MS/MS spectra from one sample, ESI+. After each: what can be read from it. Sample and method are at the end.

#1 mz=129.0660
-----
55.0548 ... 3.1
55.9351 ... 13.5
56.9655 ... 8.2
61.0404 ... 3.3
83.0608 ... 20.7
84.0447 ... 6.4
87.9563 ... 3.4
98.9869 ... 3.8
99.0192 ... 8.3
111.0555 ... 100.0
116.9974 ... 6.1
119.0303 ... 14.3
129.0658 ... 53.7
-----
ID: C5H9N2O2+; most likely C5H8N2O2 as [M+H]+. No structure assigned. Retention time: 0.3 min.
Fragment ions: 83.0608 C4H7N2+ loss of CH2O2; 84.0447 C4H6NO+ loss of CH3NO; 99.0192 C3H3N2O2+ loss of C2H6; 111.0555 C5H7N2O+ loss of H2O; 129.0658 precursor

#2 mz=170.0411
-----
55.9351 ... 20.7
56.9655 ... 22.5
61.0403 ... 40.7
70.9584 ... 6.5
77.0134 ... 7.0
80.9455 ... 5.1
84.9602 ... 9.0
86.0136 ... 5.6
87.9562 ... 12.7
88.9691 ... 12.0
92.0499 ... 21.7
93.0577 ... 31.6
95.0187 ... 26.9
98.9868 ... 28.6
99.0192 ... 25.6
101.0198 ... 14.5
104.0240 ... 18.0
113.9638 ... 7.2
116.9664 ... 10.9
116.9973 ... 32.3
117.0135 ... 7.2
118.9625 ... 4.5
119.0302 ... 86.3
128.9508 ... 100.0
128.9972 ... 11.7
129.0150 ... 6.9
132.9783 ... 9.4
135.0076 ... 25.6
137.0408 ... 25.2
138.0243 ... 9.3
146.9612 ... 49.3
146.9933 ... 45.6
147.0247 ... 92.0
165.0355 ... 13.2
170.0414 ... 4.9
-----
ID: Formula: undetermined. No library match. Retention time: 0.3 min.

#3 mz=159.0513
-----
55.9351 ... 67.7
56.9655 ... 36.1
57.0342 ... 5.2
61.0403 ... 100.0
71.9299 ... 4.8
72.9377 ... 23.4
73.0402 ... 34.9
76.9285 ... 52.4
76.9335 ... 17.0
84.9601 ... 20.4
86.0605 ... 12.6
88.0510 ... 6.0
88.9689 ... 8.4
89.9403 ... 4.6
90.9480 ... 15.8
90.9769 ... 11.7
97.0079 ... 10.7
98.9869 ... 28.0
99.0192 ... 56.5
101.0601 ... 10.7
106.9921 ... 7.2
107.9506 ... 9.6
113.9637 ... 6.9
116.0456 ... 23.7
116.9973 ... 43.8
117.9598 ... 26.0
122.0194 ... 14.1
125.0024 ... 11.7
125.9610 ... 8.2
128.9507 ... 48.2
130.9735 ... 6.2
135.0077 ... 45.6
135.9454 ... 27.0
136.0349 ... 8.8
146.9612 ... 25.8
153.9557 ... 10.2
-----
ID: [M+H]+ of C4H6N4O3; a weak lead is allantonin, NC(=O)Nc1[nH]c(=O)[nH]c1O or something close to it. Much of the strong signal is not assigned to this ion. Retention time: 0.3 min.

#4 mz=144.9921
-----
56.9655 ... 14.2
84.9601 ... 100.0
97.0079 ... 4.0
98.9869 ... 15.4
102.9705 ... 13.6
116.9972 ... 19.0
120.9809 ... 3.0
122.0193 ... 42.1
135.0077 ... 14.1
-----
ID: Reads as inorganic or metal-containing ion. Retention time: 0.3 min.

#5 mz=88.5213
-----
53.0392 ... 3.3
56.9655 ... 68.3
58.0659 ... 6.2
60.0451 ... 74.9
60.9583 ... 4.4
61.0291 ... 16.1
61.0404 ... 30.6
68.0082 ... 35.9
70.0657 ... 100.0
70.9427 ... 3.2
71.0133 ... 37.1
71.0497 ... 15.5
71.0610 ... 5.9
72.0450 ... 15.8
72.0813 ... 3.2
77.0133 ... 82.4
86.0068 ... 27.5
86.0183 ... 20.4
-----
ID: Formula: undetermined. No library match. Retention time: 0.3 min.

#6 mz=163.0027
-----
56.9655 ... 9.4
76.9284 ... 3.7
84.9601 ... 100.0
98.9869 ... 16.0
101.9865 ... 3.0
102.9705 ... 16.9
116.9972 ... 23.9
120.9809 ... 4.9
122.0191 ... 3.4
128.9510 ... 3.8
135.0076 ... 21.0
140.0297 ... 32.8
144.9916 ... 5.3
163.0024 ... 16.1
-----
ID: Reads as inorganic or metal-containing ion. Retention time: 0.4 min.

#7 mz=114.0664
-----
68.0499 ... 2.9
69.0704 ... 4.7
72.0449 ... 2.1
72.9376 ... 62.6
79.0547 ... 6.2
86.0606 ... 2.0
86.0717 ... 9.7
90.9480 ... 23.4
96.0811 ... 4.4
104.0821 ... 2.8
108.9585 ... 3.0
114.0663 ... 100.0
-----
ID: Best ion formula, uncertain: C4H8N3O+. Retention time: 0.4 min.

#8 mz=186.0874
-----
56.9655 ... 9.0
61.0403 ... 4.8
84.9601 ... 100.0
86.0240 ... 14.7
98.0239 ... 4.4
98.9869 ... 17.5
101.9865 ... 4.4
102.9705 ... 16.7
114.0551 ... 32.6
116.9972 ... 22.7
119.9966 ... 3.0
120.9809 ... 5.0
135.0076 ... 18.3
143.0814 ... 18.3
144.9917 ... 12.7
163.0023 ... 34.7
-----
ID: Mass differences fit HNCO to 143.0814. By mass alone: 143.0814 C6H11N2O2+, 114.0551 C5H8NO2+, 86.0240 C3H4NO2+. Formula: undetermined. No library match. Retention time: 0.5 min.

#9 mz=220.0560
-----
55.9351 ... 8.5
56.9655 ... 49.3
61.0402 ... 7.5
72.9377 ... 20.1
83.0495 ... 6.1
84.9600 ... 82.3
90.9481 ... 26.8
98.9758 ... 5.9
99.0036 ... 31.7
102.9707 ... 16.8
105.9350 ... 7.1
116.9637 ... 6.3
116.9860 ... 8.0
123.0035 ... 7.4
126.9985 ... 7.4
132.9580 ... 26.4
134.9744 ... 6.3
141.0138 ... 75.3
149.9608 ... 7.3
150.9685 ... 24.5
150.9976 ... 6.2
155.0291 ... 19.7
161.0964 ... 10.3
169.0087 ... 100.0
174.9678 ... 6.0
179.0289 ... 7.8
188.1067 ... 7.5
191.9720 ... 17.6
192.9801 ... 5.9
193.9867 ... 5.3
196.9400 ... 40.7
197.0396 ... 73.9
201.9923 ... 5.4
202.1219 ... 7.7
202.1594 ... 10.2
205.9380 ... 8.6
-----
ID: Formula: undetermined. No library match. Retention time: 0.6 min.

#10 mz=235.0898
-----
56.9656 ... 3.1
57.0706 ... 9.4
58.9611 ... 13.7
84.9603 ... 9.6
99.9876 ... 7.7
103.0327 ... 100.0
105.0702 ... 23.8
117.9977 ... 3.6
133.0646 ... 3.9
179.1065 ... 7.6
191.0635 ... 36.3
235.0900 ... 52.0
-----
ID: Candidate ion formulas, none certain: C12H15N2OS+ (53% of fragment height). If right, neutral C12H14N2OS, [M+H]+. Assuming C12H15N2OS+: main product ions: 191.0635 C10H11N2S+, 105.0702 C8H9+, 103.0327 C3H7N2S+, 57.0706 C4H9+. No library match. Retention time: 2.9 min.

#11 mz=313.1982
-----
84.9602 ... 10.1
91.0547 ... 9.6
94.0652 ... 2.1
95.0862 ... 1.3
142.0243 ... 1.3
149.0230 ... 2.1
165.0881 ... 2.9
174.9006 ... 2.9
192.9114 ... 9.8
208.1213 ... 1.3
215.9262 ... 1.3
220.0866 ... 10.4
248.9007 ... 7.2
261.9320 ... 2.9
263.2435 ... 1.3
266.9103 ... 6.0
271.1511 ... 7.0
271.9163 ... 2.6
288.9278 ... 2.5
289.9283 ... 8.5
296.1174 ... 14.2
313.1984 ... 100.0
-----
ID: Best ion formula, uncertain: C15H30NaO5+. This spectrum alone may not be enough to confirm it. Retention time: 4.6 min.

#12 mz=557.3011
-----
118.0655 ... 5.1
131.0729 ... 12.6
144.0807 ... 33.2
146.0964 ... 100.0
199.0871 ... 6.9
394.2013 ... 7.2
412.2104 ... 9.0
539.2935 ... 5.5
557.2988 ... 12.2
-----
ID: C34H41N2O5+; most likely C34H40N2O5 as [M+H]+. No structure assigned. Retention time: 4.9 min.
Fragment ions: 118.0655 C8H8N+; 131.0729 C9H9N+•; 144.0807 C10H10N+; 146.0964 C10H12N+; 199.0871 C12H11N2O+; 394.2013 C24H28NO4+ loss of C10H13NO; 412.2104 C24H30NO5+ loss of C10H11N; 539.2935 C34H39N2O4+ loss of H2O; 557.2988 precursor
Structure candidates for C34H40N2O5 [M+H]+, most likely first: 0.38 Chaetoglobosin K, CCC1C2C(C(C)c3c[nH]c4ccccc34)N=C(O)C23C(=O)C=CC(=O)C(O)C(C)=CC(C)CC=CC3C2OC12C; 0.13 CCC1C2C(C(C)c3c[nH]c4ccccc34)NC(=O)C23C(=O)CC2C(=O)C(O)=C(C)C2C(C)CC=CC3C2OC12C; 0.11 CCC1C(C)=C(O)C2C=CCC(C)C=C(C)C(O)C(=O)C=CC(=O)C23C(=O)NC(C(C)c2c[nH]c4ccccc24)C13; 0.38 something else

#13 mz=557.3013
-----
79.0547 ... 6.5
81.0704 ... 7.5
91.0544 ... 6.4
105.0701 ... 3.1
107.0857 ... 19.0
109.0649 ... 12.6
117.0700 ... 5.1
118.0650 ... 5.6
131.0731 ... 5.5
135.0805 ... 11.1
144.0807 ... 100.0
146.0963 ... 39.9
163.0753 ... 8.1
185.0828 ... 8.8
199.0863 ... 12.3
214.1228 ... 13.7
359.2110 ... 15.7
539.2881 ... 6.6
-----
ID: Best ion formula, uncertain: C34H41N2O5+. Retention time: 5.3 min.
Fragment ions: 79.0547 C6H7+; 81.0704 C6H9+; 91.0544 C7H7+; 107.0857 C8H11+; 109.0649 C7H9O+; 117.0700 C9H9+; 118.0650 C8H8N+; 135.0805 C9H11O+; 144.0807 C10H10N+; 146.0963 C10H12N+; 163.0753 C10H11O2+; 199.0863 C12H11N2O+; 214.1228 C14H16NO+; 359.2110 C24H27N2O+ loss of C10H14O4
Structure candidates for C34H40N2O5 [M+H]+, most likely first: 0.31 Chaetoglobosin K, CCC1C2C(C(C)c3c[nH]c4ccccc34)N=C(O)C23C(=O)C=CC(=O)C(O)C(C)=CC(C)CC=CC3C2OC12C; 0.06 CCC1C2C(C(C)c3c[nH]c4ccccc34)NC(=O)C23C(=O)CC2C(=O)C(O)=C(C)C2C(C)CC=CC3C2OC12C; 0.06 Chaetoglobosin L, C=C1C(O)C2C=CCC(C)C=C(C)C(O)C(=O)C=CC(=O)C23C(O)=NC(C(C)c2c[nH]c4ccccc24)C3C1CC; 0.04 CCC1C(C)=C(O)C2C=CCC(C)C=C(C)C(O)C(=O)C=CC(=O)C23C(=O)NC(C(C)c2c[nH]c4ccccc24)C13; 0.03 CCC1C2OC2C2C=CCC(C)C=C(C)C(O)C(=O)C=CCC(=O)C23C(=O)NC(C(C)c2c[nH]c4ccccc24)C13; 0.50 something else

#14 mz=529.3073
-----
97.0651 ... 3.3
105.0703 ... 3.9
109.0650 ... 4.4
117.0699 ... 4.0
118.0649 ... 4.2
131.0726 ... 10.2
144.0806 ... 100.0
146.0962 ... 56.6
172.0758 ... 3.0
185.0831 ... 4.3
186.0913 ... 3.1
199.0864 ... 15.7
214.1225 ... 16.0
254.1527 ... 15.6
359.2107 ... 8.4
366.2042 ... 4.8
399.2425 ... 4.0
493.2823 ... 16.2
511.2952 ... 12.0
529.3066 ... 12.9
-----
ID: By mass alone: 146.0962 C10H12N+, 144.0806 C10H10N+. Formula: undetermined. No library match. Retention time: 5.3 min.

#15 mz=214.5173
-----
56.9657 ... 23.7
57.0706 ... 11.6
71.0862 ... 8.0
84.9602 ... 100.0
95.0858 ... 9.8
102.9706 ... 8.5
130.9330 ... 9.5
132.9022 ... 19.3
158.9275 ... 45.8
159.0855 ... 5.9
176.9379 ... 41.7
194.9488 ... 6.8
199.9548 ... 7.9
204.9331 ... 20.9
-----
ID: Reads as inorganic or metal-containing ion. Retention time: 5.8 min.

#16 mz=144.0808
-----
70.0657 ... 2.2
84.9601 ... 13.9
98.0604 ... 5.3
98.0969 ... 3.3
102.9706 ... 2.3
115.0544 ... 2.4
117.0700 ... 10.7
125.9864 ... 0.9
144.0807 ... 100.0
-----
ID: Best ion formula, uncertain: C10H10N+. Retention time: 6.4 min.

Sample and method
Acquired on: Q Exactive Plus
Setting: city: Ladera Ranch
Material: backyard soil
State: CA
Extract: methanol/dichloromethane/ethyl acetate/acetonitrile 1:1:1:1
Method: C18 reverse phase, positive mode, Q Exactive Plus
Data set: Universtiy of Oklahoma USA soils 2019
